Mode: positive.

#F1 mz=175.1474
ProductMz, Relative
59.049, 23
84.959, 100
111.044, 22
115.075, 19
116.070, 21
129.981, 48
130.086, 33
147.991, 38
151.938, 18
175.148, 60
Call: Ion formula C13H19+; adduct and structure open. This ion alone may not settle the call. Some main peaks are unassigned, so the spectrum may be mixed. Observed at 7.5 min.

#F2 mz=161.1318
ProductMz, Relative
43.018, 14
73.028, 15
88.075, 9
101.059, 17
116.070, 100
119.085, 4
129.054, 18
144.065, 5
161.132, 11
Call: Ion formula C12H17+; adduct and structure open. This ion alone may not settle the call. Some main peaks are unassigned, so the spectrum may be mixed. Observed at 7.5 min.

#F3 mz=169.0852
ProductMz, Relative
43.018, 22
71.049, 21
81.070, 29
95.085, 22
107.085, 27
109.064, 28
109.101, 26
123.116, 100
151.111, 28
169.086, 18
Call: Likely formula C9H12O3 ([M+H]+, ion C9H13O3+). Confidence 0.96. Observed at 7.5 min.
Peak formulas, by exact mass: 43.018 C2H3O+; 71.049 C4H7O+; 81.070 C6H9+; 95.085 C7H11+; 107.085 C8H11+; 109.064 C7H9O+; 169.086 C9H13O3+ precursor

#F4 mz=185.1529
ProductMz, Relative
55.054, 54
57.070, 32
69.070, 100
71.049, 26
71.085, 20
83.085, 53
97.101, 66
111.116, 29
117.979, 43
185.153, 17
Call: Likely formula C11H20O2 ([M+H]+, ion C11H21O2+). Confidence 0.85. Observed at 7.5 min.
Peak formulas, by exact mass: 55.054 C4H7+; 57.070 C4H9+; 69.070 C5H9+; 71.049 C4H7O+; 71.085 C5H11+; 83.085 C6H11+; 97.101 C7H13+; 111.116 C8H15+; 185.153 C11H21O2+ precursor

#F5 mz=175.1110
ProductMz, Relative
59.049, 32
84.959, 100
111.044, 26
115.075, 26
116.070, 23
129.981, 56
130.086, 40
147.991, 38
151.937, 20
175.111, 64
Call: Ion formula C12H15O+; adduct and structure open. This ion alone may not settle the call. Some main peaks are unassigned, so the spectrum may be mixed. Observed at 7.5 min.

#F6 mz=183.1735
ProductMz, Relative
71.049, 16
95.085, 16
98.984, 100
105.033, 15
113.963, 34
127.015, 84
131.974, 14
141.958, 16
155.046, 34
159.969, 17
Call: Likely formula C12H22O ([M+H]+, ion C12H23O+). Some main peaks are unassigned, so the spectrum may be mixed. Observed at 7.6 min.

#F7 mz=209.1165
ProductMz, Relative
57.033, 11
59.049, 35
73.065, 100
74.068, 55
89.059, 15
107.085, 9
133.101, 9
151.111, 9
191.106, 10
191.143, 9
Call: Likely formula C12H16O3 ([M+H]+, ion C12H17O3+). Confidence 0.85. Observed at 7.6 min.
Peak formulas, by exact mass: 57.033 C3H5O+; 59.049 C3H7O+; 73.065 C4H9O+; 107.085 C8H11+; 151.111 C10H15O+; 191.106 C12H15O2+

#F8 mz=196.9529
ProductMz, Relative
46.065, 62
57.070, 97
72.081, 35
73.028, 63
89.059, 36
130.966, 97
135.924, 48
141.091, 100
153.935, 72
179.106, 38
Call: No formula scored well. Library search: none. Observed at 7.6 min.

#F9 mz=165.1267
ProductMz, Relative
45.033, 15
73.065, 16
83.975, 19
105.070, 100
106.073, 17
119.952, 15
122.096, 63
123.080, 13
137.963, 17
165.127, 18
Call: Likely formula C11H16O ([M+H]+, ion C11H17O+). Confidence 0.89. Observed at 7.6 min.
Peak formulas, by exact mass: 45.033 C2H5O+; 73.065 C4H9O+; 105.070 C8H9+; 123.080 C8H11O+; 165.127 C11H17O+ precursor

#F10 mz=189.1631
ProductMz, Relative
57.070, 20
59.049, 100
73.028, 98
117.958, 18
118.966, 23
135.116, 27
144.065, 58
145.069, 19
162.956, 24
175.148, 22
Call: Tentative composition C14H21+. The call may need more than this one scan. Some main peaks are unassigned, so the spectrum may be mixed. Observed at 7.6 min.

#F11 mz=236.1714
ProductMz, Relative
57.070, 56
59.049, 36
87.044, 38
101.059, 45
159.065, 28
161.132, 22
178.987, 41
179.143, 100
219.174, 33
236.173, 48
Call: Likely formula C15H22O2 ([M+H]+, ion C15H23O2+). What was isolated is the M+1 isotope of that ion. Confidence 0.70. Observed at 7.6 min.

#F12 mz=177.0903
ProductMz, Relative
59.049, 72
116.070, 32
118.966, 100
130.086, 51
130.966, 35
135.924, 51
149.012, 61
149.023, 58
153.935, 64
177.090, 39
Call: Likely formula C11H12O2 ([M+H]+, ion C11H13O2+). Some main peaks are unassigned, so the spectrum may be mixed. Observed at 7.6 min.

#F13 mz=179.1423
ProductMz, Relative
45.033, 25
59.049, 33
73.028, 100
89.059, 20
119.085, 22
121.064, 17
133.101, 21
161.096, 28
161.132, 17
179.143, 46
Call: Likely formula C12H18O ([M+H]+, ion C12H19O+). Observed at 7.6 min.

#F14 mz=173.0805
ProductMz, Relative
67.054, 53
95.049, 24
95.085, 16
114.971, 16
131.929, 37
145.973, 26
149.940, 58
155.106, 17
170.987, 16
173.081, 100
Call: Ion formula C8H13O4+; adduct and structure open. This scan alone may not settle the call. Observed at 7.6 min.

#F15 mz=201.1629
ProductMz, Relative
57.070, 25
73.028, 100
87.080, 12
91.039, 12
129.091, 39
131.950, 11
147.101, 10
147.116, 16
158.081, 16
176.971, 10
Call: Tentative composition C15H21+. The call may need more than this one scan. Some main peaks are unassigned, so the spectrum may be mixed. Observed at 7.6 min.

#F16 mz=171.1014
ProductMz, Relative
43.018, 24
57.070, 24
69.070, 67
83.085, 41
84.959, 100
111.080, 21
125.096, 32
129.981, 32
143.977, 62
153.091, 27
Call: Likely formula C9H14O3 ([M+H]+, ion C9H15O3+). This scan alone may not settle the call. Confidence 0.88. Observed at 7.6 min.
Peak formulas, by exact mass: 43.018 C2H3O+; 57.070 C4H9+; 69.070 C5H9+; 83.085 C6H11+; 111.080 C7H11O+; 125.096 C8H13O+; 153.091 C9H13O2+

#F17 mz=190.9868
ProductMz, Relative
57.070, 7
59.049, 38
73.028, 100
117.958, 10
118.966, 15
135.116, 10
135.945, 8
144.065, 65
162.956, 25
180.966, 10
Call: Neutral losses: C2H4 to 162.956. No formula scored well. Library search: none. Observed at 7.6 min.

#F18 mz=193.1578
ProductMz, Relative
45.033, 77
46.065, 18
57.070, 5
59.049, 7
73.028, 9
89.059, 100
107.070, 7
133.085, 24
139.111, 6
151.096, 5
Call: Likely formula C13H20O ([M+H]+, ion C13H21O+). Some main peaks are unassigned, so the spectrum may be mixed. Observed at 7.6 min.

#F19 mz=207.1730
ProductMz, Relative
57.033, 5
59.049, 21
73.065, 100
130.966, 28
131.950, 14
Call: Fragments with one fitting formula: 73.065 C4H9O+, 59.049 C3H7O+, 57.033 C3H5O+. Candidate ion formulas, none certain: C14H23O+, score 0.10. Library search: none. Observed at 7.6 min.

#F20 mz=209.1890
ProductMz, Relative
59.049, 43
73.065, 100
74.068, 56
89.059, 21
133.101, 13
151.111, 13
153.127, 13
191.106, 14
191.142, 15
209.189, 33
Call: Likely formula C14H24O ([M+H]+, ion C14H25O+). Confidence 0.90. Observed at 7.7 min.
Peak formulas, by exact mass: 59.049 C3H7O+; 73.065 C4H9O+; 151.111 C10H15O+; 153.127 C10H17O+; 209.189 C14H25O+ precursor

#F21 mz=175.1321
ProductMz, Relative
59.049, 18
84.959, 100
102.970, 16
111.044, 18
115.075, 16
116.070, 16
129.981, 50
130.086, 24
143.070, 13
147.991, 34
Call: Likely formula C9H18O3 ([M+H]+, ion C9H19O3+). Some main peaks are unassigned, so the spectrum may be mixed. Observed at 7.7 min.

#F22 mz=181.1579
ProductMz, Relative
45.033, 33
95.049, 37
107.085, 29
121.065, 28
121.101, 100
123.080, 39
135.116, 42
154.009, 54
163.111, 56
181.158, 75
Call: Likely formula C12H20O ([M+H]+, ion C12H21O+). Confidence 0.74. Observed at 7.7 min.
Peak formulas, by exact mass: 45.033 C2H5O+; 95.049 C6H7O+; 107.085 C8H11+; 121.101 C9H13+; 123.080 C8H11O+; 135.116 C10H15+; 181.158 C12H21O+ precursor

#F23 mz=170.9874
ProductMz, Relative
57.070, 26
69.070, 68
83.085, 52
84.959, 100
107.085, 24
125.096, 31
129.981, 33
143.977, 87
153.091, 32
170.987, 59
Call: Neutral losses: HCN to 143.977. No formula scored well. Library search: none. Observed at 7.7 min.

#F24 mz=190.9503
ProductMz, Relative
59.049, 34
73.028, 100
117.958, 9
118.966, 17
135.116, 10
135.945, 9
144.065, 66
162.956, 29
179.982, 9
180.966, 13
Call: Neutral losses: CO to 162.956. No formula scored well. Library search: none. Observed at 7.7 min.

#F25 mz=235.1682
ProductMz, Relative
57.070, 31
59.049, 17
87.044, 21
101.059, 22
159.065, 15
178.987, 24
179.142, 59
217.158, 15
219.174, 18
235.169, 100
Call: Likely formula C15H22O2 ([M+H]+, ion C15H23O2+). Confidence 0.76. Observed at 7.7 min.
Peak formulas, by exact mass: 57.070 C4H9+; 59.049 C3H7O+; 87.044 C4H7O2+; 101.059 C5H9O2+; 179.142 C12H19O+; 217.158 C15H21O+; 235.169 C15H23O2+ precursor

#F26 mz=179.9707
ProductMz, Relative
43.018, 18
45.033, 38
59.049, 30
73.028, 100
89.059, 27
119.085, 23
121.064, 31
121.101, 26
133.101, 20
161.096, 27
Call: Fragments with one fitting formula: 43.018 C2H3O+. No formula scored well. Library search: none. Observed at 7.7 min.

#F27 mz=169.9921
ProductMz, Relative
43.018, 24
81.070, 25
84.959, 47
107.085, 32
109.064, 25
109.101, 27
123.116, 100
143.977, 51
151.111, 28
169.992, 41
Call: Fragments with one fitting formula: 43.018 C2H3O+. No formula scored well. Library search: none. Observed at 7.7 min.

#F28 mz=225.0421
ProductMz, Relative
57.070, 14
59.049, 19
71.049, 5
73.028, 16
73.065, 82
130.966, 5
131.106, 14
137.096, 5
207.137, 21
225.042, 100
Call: Fragments with one fitting formula: 73.065 C4H9O+, 73.028 C3H5O2+, 71.049 C4H7O+, 59.049 C3H7O+, 57.070 C4H9+. Candidate ion formulas, none certain: C7H13O6S+, score 0.28. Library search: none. Observed at 7.7 min.

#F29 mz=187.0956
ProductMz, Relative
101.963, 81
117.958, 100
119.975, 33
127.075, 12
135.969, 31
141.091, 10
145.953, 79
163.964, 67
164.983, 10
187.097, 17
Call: Tentative composition C9H15O4+. This ion alone may not settle the call. Some main peaks are unassigned, so the spectrum may be mixed. Observed at 7.7 min.

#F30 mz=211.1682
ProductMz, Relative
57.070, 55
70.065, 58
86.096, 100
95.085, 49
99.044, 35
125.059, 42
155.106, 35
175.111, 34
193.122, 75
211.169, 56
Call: Neutral losses: C4H8 to 155.106. Fragments with one fitting formula: 155.106 C9H15O2+, 125.059 C7H9O2+, 99.044 C5H7O2+, 95.085 C7H11+, 57.070 C4H9+. No formula scored well. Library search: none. Observed at 7.8 min.

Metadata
Organism: Archangium primigenium
Mass spectrometer: Orbitrap Fusion
Run details: method: Orbitrap Fusion
Study: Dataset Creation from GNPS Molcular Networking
